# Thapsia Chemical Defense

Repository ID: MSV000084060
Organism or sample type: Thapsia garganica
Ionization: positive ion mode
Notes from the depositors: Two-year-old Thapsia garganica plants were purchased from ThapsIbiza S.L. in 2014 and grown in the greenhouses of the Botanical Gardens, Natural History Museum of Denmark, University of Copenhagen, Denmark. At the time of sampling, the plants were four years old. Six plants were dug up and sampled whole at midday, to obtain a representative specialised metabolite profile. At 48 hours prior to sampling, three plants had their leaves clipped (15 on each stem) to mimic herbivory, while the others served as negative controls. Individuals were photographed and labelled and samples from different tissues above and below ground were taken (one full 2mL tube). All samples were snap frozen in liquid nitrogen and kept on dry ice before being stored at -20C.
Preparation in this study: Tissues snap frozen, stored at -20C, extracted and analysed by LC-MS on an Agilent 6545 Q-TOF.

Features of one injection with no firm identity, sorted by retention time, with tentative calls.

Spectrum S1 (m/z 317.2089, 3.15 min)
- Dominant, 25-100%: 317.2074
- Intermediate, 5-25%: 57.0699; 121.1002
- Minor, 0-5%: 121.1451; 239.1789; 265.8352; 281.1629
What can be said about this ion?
Ion C18H30NaO3+, likely [M+Na]+ of C18H30O3; structure open. Estimated probability 0.71.
Structure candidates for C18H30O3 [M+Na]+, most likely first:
0.42 NP-40, CC(C)(C)CC(C)(C)c1ccc(OCCOCCO)cc1
0.58 none of these
Peak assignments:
57.0699 = C4H9+
121.1002 = C9H13+
239.1789 = C18H23+ loss of H7NaO3
317.2074 = C18H30NaO3+ (precursor)

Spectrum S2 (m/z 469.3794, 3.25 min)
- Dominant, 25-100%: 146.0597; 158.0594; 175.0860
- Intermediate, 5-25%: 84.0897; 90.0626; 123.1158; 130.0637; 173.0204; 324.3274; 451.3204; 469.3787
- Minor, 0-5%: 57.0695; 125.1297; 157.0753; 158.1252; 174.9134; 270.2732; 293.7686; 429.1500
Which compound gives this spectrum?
Ion formula probably C30H49N2O2+. Estimated probability 0.83.
Peak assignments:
57.0695 = C4H9+
123.1158 = C9H15+
146.0597 = C9H8NO+
158.0594 = C10H8NO+
175.0860 = C10H11N2O+
469.3787 = C30H49N2O2+ (precursor)

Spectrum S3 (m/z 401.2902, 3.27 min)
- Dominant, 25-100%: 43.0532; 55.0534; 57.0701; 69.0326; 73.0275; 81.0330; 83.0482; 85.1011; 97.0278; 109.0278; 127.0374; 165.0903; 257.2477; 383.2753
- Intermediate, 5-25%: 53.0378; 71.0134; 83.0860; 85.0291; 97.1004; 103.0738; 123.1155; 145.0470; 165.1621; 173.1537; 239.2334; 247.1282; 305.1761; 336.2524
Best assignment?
Ion formula probably C22H41O6+. Estimated probability 0.87.
Structure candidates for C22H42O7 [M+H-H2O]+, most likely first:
0.19 CCCCCCCCCCCCCCCC(=O)OCC1OC(O)C(O)C(O)C1O
0.81 none of these
Peak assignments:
43.0532 = C3H7+
53.0378 = C4H5+
55.0534 = C4H7+
57.0701 = C4H9+
69.0326 = C4H5O+
71.0134 = C3H3O2+
73.0275 = C3H5O2+
81.0330 = C5H5O+
83.0482 = C5H7O+
83.0860 = C6H11+
85.0291 = C4H5O2+
85.1011 = C6H13+
97.0278 = C5H5O2+
97.1004 = C7H13+
109.0278 = C6H5O2+
165.0903 = C10H13O2+
173.1537 = C10H21O2+
257.2477 = C16H33O2+

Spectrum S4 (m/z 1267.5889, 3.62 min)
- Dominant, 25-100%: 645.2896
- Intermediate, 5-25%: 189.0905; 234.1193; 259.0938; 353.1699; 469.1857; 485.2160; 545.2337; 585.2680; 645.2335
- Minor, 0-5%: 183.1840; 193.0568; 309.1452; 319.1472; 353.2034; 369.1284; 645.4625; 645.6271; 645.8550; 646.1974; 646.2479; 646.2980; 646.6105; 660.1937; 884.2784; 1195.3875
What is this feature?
Ion formula C64H92NaO24+; adduct and structure open. Much of the strong signal is not assigned to this ion.

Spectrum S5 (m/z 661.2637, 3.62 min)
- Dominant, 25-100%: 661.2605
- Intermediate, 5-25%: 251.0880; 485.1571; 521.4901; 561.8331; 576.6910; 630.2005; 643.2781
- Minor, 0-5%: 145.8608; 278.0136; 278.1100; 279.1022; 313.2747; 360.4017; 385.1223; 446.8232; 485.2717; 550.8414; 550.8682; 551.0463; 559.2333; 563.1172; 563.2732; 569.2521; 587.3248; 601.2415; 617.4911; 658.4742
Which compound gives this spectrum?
Ion formula probably C32H46KO12+. Another ion of the same compound would help confirm this.

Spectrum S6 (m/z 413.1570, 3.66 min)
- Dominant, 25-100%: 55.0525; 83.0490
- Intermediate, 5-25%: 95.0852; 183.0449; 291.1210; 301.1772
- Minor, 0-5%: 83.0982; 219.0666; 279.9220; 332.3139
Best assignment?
Ion C21H26NaO7+, likely [M+Na]+ of C21H26O7; structure open. Estimated probability 0.71.
Peak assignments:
83.0490 = C5H7O+
95.0852 = C7H11+

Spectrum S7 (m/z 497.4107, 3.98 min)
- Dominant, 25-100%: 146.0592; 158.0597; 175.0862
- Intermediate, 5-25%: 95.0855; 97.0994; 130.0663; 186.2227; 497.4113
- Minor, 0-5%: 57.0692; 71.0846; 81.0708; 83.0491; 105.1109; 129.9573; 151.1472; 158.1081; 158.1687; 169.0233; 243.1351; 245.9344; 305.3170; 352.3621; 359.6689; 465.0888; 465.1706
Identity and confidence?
Ion C32H53N2O2+, likely [M+H]+ of C32H52N2O2; structure open. Estimated probability 0.85.
Peak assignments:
71.0846 = C5H11+
83.0491 = C5H7O+
95.0855 = C7H11+
146.0592 = C9H8NO+
158.0597 = C10H8NO+
175.0862 = C10H11N2O+
497.4113 = C32H53N2O2+ (precursor)

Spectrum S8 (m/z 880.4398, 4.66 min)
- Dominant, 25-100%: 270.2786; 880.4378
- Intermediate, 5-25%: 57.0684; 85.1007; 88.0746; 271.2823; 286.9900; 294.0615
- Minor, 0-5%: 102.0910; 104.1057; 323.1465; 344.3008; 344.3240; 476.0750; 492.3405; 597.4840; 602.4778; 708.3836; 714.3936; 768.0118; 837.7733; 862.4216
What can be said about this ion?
Low-mass fragments fit 102.0910 C5H12NO+, 85.1007 C6H13+.

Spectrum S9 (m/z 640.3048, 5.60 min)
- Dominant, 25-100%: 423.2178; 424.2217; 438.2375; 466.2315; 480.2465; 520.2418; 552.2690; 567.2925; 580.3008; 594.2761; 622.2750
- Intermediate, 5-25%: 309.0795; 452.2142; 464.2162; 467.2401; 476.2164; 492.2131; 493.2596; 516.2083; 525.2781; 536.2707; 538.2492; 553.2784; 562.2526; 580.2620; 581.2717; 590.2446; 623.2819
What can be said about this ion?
Ranked ion formulas (unconfirmed): C34H46N3O7S+ (91% of fragment height).

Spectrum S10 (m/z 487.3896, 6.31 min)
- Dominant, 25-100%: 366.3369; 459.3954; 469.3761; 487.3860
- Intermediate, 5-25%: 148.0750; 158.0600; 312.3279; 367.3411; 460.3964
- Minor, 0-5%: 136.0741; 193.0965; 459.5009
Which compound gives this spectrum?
Ion C30H51N2O3+, likely [M+H]+ of C30H50N2O3; structure open.

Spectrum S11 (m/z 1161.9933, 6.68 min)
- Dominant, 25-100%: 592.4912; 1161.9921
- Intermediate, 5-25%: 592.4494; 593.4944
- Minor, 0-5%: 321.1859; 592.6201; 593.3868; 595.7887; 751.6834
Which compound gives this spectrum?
Ion formula C68H134N2NaO10+; adduct and structure open. Another ion of the same compound would help confirm this. Much of the strong signal is not assigned to this ion.

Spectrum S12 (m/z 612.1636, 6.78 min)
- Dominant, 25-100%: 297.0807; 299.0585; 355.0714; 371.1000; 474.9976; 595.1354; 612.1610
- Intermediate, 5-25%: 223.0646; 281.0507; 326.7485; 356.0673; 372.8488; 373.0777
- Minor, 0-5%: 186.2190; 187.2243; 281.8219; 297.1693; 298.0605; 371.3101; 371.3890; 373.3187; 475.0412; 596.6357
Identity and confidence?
Precursor loses NH3 to 595.1354. Ranked ion formulas (unconfirmed): C32H26N3O10+ (64% of fragment height).

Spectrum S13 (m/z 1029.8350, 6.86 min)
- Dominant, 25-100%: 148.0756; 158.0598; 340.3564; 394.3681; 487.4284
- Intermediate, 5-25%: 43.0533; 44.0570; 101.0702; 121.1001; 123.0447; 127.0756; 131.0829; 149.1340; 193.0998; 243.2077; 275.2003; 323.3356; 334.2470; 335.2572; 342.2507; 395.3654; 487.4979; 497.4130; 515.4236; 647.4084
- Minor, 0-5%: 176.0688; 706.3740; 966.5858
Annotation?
Ion C64H109N4O6+, likely [2M+H]+ of C32H54N2O3; structure open. Another ion of the same compound would help confirm this. Estimated probability 0.81.
Peak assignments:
43.0533 = C3H7+
101.0702 = C4H9N2O+
121.1001 = C9H13+
123.0447 = C7H7O2+
127.0756 = C7H11O2+
148.0756 = C9H10NO+
158.0598 = C10H8NO+
275.2003 = C18H27O2+
335.2572 = C21H35O3+
340.3564 = C22H46NO+
394.3681 = C25H48NO2+
395.3654 = C29H47+
487.4284 = C36H55+
487.4979 = C33H63N2+
497.4130 = C37H53+
515.4236 = C37H55O+

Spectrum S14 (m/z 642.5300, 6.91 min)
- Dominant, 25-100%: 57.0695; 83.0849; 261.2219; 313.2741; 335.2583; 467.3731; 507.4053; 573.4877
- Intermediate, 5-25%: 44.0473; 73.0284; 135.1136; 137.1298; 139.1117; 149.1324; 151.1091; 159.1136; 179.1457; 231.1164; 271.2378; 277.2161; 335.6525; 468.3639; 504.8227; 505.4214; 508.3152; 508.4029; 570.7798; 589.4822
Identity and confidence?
Ion formula probably C37H72NO7+. Estimated probability 0.55.
Peak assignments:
57.0695 = C4H9+
73.0284 = C3H5O2+
83.0849 = C6H11+
139.1117 = C9H15O+
149.1324 = C11H17+
231.1164 = C18H15+
277.2161 = C18H29O2+
313.2741 = C19H37O3+
335.2583 = C21H35O3+
467.3731 = C28H51O5+
589.4822 = C37H65O5+ loss of 2 H2O + NH3

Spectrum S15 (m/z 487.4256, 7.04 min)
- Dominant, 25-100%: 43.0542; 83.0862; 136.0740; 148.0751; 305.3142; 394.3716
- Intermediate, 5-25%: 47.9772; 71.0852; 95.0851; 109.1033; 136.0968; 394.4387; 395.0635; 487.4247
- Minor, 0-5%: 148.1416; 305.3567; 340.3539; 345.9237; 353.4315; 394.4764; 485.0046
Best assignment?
Low-mass fragments fit 136.0968 C5H14NO3+, 95.0851 C7H11+, 71.0852 C5H11+, 43.0542 C3H7+.

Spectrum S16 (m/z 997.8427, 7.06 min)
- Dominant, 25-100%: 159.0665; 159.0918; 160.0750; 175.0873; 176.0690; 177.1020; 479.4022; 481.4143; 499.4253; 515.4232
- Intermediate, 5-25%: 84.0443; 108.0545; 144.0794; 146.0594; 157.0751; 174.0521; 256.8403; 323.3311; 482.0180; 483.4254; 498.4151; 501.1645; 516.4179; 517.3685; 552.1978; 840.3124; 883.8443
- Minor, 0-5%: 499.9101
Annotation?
The ion at 499.4253 would be the monomer if this is a proton-bound dimer. Low-mass fragments fit 159.0918 C10H11N2+, 159.0665 C8H7N4+, 84.0443 C4H6NO+.

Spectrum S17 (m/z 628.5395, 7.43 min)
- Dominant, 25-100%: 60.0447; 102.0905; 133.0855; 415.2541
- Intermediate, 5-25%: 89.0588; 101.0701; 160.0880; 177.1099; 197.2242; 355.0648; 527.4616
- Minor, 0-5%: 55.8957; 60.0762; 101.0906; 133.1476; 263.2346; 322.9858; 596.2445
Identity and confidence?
Low-mass fragments fit 133.0855 C6H13O3+, 60.0447 C2H6NO+.

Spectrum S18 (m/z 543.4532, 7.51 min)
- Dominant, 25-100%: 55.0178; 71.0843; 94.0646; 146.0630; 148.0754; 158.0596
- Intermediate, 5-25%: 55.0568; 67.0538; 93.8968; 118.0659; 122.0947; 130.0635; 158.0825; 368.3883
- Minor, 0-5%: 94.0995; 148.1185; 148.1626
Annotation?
Low-mass fragments fit 94.0646 C6H8N+, 67.0538 C5H7+, 55.0178 C3H3O+.

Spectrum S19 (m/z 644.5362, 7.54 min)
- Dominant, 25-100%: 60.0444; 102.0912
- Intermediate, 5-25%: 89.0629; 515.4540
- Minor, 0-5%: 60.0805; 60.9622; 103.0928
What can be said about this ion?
Low-mass fragments fit 102.0912 C5H12NO+, 60.0444 C2H6NO+.
